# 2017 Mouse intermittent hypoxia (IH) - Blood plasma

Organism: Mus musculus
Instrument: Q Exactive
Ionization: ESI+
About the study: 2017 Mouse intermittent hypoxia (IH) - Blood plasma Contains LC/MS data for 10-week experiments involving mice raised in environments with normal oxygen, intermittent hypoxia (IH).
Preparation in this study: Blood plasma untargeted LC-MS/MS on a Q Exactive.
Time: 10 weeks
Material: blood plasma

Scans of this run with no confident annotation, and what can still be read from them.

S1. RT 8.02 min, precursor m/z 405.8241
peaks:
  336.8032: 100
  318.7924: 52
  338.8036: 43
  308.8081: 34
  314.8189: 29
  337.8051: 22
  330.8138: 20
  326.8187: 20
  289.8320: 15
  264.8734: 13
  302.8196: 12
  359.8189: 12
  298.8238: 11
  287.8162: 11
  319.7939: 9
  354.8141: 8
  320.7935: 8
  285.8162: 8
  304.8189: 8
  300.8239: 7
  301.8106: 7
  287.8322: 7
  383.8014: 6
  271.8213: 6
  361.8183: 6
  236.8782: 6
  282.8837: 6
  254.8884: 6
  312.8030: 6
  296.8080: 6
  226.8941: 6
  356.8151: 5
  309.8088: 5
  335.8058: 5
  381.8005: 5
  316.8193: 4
Likely inorganic or metal-containing ion. Confidence 0.80.

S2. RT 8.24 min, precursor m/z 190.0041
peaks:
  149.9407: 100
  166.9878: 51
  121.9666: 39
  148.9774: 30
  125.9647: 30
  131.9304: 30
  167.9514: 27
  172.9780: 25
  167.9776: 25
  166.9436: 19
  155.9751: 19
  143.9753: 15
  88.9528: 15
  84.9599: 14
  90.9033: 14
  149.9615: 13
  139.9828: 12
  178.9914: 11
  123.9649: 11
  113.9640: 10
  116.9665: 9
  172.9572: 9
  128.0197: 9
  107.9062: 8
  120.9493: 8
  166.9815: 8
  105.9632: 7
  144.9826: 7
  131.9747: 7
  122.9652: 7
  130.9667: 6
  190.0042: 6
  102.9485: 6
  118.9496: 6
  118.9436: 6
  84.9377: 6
Likely inorganic or metal-containing ion. This scan alone may not settle the call. Confidence 0.78.

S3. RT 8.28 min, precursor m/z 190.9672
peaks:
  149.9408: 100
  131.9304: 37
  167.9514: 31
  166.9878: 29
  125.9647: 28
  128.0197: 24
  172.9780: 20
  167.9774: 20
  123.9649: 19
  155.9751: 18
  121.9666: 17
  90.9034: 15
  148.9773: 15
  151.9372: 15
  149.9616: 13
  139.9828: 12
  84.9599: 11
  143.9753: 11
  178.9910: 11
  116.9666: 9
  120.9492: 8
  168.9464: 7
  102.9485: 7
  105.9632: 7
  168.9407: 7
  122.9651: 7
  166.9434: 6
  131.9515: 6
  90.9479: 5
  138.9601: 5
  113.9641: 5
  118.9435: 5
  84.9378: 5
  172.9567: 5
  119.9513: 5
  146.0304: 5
Likely inorganic or metal-containing ion. Confidence 0.65.
